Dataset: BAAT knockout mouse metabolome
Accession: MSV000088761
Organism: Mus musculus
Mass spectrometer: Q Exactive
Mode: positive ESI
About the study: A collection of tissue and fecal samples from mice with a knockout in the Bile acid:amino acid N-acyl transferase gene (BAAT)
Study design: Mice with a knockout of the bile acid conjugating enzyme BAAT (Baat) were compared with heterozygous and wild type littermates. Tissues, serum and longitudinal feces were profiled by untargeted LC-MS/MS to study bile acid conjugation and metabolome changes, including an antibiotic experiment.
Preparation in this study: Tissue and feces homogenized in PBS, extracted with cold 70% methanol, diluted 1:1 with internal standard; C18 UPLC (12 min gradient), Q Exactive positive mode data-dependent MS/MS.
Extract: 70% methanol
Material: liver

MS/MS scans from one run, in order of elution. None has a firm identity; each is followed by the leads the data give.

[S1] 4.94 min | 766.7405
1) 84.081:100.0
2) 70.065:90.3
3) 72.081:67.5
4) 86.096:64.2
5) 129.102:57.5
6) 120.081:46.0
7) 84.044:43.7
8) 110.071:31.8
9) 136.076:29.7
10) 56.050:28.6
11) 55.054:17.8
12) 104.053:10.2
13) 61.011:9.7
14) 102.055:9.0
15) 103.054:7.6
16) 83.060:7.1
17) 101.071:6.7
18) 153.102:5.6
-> Fragments with one fitting formula: 153.102 C8H13N2O+, 136.076 C8H10NO+, 110.071 C5H8N3+, 103.054 C8H7+, 102.055 C4H8NO2+, 101.071 C4H9N2O+, 86.096 C5H12N+, 84.081 C5H10N+, 84.044 C4H6NO+, 83.060 C4H7N2+, 72.081 C4H10N+, 70.065 C4H8N+, 56.050 C3H6N+, 55.054 C4H7+. Commonly read as 136.076 (tyrosine immonium), 110.071 (histidine immonium), 86.096 (leucine or isoleucine immonium), though other structures fit. No confident formula. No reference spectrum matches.

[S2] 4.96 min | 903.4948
1) 70.065:100.0 C4H8N+
2) 84.081:94.9 C5H10N+
3) 86.096:69.1 C5H12N+
4) 129.102:56.0
5) 72.081:50.1 C4H10N+
6) 120.081:38.9
7) 84.044:38.0 C4H6NO+
8) 110.071:37.2 C5H8N3+
9) 136.076:33.3 C8H10NO+
10) 56.050:23.8 C3H6N+
11) 55.054:13.1 C4H7+
12) 104.053:8.5
13) 102.055:8.0 C4H8NO2+
14) 101.071:8.0 C4H9N2O+
15) 61.011:7.8
16) 83.060:7.3 C4H7N2+
17) 119.049:5.6 C8H7O+
18) 103.054:5.5 C8H7+
-> Ion formula probably C47H67N8O10+. The call may need more than this one scan. Estimated probability 0.58.

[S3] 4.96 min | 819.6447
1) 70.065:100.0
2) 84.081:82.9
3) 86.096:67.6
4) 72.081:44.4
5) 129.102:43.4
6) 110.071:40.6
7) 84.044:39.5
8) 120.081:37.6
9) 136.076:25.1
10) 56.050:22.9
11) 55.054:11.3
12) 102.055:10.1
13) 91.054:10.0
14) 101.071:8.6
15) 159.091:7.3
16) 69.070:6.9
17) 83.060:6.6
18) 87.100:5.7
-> Fragments with one fitting formula: 159.091 C10H11N2+, 136.076 C8H10NO+, 110.071 C5H8N3+, 102.055 C4H8NO2+, 101.071 C4H9N2O+, 91.054 C7H7+, 86.096 C5H12N+, 84.081 C5H10N+, 84.044 C4H6NO+, 83.060 C4H7N2+, 72.081 C4H10N+, 70.065 C4H8N+, 69.070 C5H9+, 56.050 C3H6N+, 55.054 C4H7+. Commonly read as 136.076 (tyrosine immonium), 110.071 (histidine immonium), 86.096 (leucine or isoleucine immonium), though other structures fit. No confident formula. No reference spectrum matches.

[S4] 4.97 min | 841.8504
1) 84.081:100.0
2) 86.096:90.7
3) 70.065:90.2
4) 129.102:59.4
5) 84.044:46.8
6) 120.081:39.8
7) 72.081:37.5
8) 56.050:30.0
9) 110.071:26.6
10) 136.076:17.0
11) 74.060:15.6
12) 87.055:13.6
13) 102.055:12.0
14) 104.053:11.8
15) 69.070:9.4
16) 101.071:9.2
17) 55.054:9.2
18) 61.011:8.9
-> Fragments with one fitting formula: 136.076 C8H10NO+, 110.071 C5H8N3+, 102.055 C4H8NO2+, 101.071 C4H9N2O+, 87.055 C3H7N2O+, 86.096 C5H12N+, 84.081 C5H10N+, 84.044 C4H6NO+, 74.060 C3H8NO+, 72.081 C4H10N+, 70.065 C4H8N+, 69.070 C5H9+, 56.050 C3H6N+, 55.054 C4H7+. Commonly read as 136.076 (tyrosine immonium), 110.071 (histidine immonium), 86.096 (leucine or isoleucine immonium), though other structures fit. No confident formula. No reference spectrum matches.

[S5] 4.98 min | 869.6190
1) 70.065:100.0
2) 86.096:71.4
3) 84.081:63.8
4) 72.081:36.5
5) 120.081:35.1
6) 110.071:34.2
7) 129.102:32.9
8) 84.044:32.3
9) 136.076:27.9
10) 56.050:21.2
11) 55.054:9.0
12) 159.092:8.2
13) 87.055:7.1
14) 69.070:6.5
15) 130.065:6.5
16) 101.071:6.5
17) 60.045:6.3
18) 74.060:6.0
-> Fragments with one fitting formula: 159.092 C10H11N2+, 136.076 C8H10NO+, 130.065 C9H8N+, 110.071 C5H8N3+, 101.071 C4H9N2O+, 87.055 C3H7N2O+, 86.096 C5H12N+, 84.081 C5H10N+, 84.044 C4H6NO+, 74.060 C3H8NO+, 72.081 C4H10N+, 70.065 C4H8N+, 69.070 C5H9+, 60.045 C2H6NO+, 56.050 C3H6N+, 55.054 C4H7+. Commonly read as 136.076 (tyrosine immonium), 110.071 (histidine immonium), 86.096 (leucine or isoleucine immonium), though other structures fit. No confident formula. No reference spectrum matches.

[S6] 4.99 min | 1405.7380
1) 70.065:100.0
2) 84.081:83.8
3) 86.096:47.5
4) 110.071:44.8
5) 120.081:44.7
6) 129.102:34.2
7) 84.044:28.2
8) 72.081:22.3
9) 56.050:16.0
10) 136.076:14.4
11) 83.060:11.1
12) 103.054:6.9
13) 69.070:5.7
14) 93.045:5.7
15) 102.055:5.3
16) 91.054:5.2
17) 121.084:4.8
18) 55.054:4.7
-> Fragments with one fitting formula: 136.076 C8H10NO+, 110.071 C5H8N3+, 103.054 C8H7+, 102.055 C4H8NO2+, 93.045 C5H5N2+, 91.054 C7H7+, 86.096 C5H12N+, 84.081 C5H10N+, 84.044 C4H6NO+, 83.060 C4H7N2+, 72.081 C4H10N+, 70.065 C4H8N+, 69.070 C5H9+, 56.050 C3H6N+. Commonly read as 110.071 (histidine immonium), 86.096 (leucine or isoleucine immonium), 84.081 (lysine or pipecolate immonium), though other structures fit. No confident formula. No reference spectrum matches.

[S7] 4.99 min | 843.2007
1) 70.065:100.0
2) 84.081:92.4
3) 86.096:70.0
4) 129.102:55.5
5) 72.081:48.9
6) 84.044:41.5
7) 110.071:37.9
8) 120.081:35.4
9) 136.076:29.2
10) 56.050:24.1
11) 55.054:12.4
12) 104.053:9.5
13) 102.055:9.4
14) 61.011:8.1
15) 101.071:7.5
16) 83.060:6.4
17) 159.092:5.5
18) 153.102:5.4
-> Fragments with one fitting formula: 159.092 C10H11N2+, 153.102 C8H13N2O+, 136.076 C8H10NO+, 110.071 C5H8N3+, 102.055 C4H8NO2+, 101.071 C4H9N2O+, 86.096 C5H12N+, 84.081 C5H10N+, 84.044 C4H6NO+, 83.060 C4H7N2+, 72.081 C4H10N+, 70.065 C4H8N+, 56.050 C3H6N+, 55.054 C4H7+. Commonly read as 136.076 (tyrosine immonium), 110.071 (histidine immonium), 86.096 (leucine or isoleucine immonium), though other structures fit. No confident formula. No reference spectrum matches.

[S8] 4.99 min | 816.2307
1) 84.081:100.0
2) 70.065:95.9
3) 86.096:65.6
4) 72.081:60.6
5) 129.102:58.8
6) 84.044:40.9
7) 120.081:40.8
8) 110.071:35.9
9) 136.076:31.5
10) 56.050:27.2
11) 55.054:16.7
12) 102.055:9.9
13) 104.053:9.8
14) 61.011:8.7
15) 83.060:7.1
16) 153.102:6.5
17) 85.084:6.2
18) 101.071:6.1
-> Fragments with one fitting formula: 153.102 C8H13N2O+, 136.076 C8H10NO+, 110.071 C5H8N3+, 102.055 C4H8NO2+, 101.071 C4H9N2O+, 86.096 C5H12N+, 84.081 C5H10N+, 84.044 C4H6NO+, 83.060 C4H7N2+, 72.081 C4H10N+, 70.065 C4H8N+, 56.050 C3H6N+, 55.054 C4H7+. Commonly read as 136.076 (tyrosine immonium), 110.071 (histidine immonium), 86.096 (leucine or isoleucine immonium), though other structures fit. No confident formula. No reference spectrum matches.

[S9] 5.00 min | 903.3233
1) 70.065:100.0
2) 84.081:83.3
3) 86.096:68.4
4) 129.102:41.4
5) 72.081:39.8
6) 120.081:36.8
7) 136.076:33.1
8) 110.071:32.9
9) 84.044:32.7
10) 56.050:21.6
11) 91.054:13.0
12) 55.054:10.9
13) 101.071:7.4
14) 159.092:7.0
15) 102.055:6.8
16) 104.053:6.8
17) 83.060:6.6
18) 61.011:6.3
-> Fragments with one fitting formula: 159.092 C10H11N2+, 136.076 C8H10NO+, 110.071 C5H8N3+, 102.055 C4H8NO2+, 101.071 C4H9N2O+, 91.054 C7H7+, 86.096 C5H12N+, 84.081 C5H10N+, 84.044 C4H6NO+, 83.060 C4H7N2+, 72.081 C4H10N+, 70.065 C4H8N+, 56.050 C3H6N+, 55.054 C4H7+. Commonly read as 136.076 (tyrosine immonium), 110.071 (histidine immonium), 86.096 (leucine or isoleucine immonium), though other structures fit. No confident formula. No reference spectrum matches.

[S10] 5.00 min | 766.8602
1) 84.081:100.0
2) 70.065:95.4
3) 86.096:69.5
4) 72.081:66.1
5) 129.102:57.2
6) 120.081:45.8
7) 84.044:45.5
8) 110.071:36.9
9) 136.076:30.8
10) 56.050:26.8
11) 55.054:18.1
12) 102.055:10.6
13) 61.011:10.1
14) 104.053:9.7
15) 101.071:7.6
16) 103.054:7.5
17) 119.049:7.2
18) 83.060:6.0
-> Fragments with one fitting formula: 136.076 C8H10NO+, 110.071 C5H8N3+, 103.054 C8H7+, 102.055 C4H8NO2+, 101.071 C4H9N2O+, 86.096 C5H12N+, 84.081 C5H10N+, 84.044 C4H6NO+, 83.060 C4H7N2+, 72.081 C4H10N+, 70.065 C4H8N+, 56.050 C3H6N+, 55.054 C4H7+. Commonly read as 136.076 (tyrosine immonium), 110.071 (histidine immonium), 86.096 (leucine or isoleucine immonium), though other structures fit. No confident formula. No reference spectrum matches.

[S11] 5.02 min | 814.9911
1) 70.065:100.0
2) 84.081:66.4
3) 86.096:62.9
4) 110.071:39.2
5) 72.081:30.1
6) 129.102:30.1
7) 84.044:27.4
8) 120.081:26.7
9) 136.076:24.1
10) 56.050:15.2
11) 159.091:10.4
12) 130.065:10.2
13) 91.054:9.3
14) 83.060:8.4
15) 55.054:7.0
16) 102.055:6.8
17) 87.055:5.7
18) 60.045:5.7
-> Fragments with one fitting formula: 159.091 C10H11N2+, 136.076 C8H10NO+, 130.065 C9H8N+, 110.071 C5H8N3+, 102.055 C4H8NO2+, 91.054 C7H7+, 87.055 C3H7N2O+, 86.096 C5H12N+, 84.081 C5H10N+, 84.044 C4H6NO+, 83.060 C4H7N2+, 72.081 C4H10N+, 70.065 C4H8N+, 60.045 C2H6NO+, 56.050 C3H6N+, 55.054 C4H7+. Commonly read as 136.076 (tyrosine immonium), 110.071 (histidine immonium), 86.096 (leucine or isoleucine immonium), though other structures fit. No confident formula. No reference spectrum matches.

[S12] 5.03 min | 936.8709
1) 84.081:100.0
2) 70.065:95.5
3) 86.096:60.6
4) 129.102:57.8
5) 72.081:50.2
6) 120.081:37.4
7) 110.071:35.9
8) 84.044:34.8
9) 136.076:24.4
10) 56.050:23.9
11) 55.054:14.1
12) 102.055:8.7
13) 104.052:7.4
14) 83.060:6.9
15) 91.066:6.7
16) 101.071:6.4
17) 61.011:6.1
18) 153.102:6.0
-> Fragments with one fitting formula: 153.102 C8H13N2O+, 136.076 C8H10NO+, 110.071 C5H8N3+, 102.055 C4H8NO2+, 101.071 C4H9N2O+, 86.096 C5H12N+, 84.081 C5H10N+, 84.044 C4H6NO+, 83.060 C4H7N2+, 72.081 C4H10N+, 70.065 C4H8N+, 56.050 C3H6N+, 55.054 C4H7+. Commonly read as 136.076 (tyrosine immonium), 110.071 (histidine immonium), 86.096 (leucine or isoleucine immonium), though other structures fit. No confident formula. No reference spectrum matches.

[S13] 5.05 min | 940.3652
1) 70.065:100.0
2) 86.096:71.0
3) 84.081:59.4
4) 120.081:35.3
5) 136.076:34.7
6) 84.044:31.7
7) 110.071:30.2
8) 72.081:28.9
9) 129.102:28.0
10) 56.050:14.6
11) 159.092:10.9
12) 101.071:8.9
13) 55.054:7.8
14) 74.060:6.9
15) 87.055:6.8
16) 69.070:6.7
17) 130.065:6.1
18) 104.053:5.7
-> Fragments with one fitting formula: 159.092 C10H11N2+, 136.076 C8H10NO+, 130.065 C9H8N+, 110.071 C5H8N3+, 101.071 C4H9N2O+, 87.055 C3H7N2O+, 86.096 C5H12N+, 84.081 C5H10N+, 84.044 C4H6NO+, 74.060 C3H8NO+, 72.081 C4H10N+, 70.065 C4H8N+, 69.070 C5H9+, 56.050 C3H6N+, 55.054 C4H7+. Commonly read as 136.076 (tyrosine immonium), 110.071 (histidine immonium), 86.096 (leucine or isoleucine immonium), though other structures fit. No confident formula. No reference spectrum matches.

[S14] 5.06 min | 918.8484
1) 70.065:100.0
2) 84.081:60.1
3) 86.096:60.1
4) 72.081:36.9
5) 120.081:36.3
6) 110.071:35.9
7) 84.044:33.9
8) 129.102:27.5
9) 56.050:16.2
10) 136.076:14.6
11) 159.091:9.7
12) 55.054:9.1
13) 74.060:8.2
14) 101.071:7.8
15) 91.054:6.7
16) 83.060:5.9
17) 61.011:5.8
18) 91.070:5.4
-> Fragments with one fitting formula: 159.091 C10H11N2+, 136.076 C8H10NO+, 110.071 C5H8N3+, 101.071 C4H9N2O+, 91.054 C7H7+, 86.096 C5H12N+, 84.081 C5H10N+, 84.044 C4H6NO+, 83.060 C4H7N2+, 74.060 C3H8NO+, 72.081 C4H10N+, 70.065 C4H8N+, 56.050 C3H6N+, 55.054 C4H7+. Commonly read as 110.071 (histidine immonium), 86.096 (leucine or isoleucine immonium), 84.081 (lysine or pipecolate immonium), though other structures fit. No confident formula. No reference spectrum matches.

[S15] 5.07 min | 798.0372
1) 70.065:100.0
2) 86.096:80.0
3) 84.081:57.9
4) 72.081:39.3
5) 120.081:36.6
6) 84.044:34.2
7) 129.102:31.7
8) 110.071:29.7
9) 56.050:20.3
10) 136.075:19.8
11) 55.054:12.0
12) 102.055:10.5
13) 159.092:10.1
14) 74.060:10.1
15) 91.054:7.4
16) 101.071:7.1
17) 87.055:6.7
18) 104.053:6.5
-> Fragments with one fitting formula: 159.092 C10H11N2+, 136.075 C8H10NO+, 110.071 C5H8N3+, 102.055 C4H8NO2+, 101.071 C4H9N2O+, 91.054 C7H7+, 87.055 C3H7N2O+, 86.096 C5H12N+, 84.081 C5H10N+, 84.044 C4H6NO+, 74.060 C3H8NO+, 72.081 C4H10N+, 70.065 C4H8N+, 56.050 C3H6N+, 55.054 C4H7+. Commonly read as 136.075 (tyrosine immonium), 110.071 (histidine immonium), 86.096 (leucine or isoleucine immonium), though other structures fit. No confident formula. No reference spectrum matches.
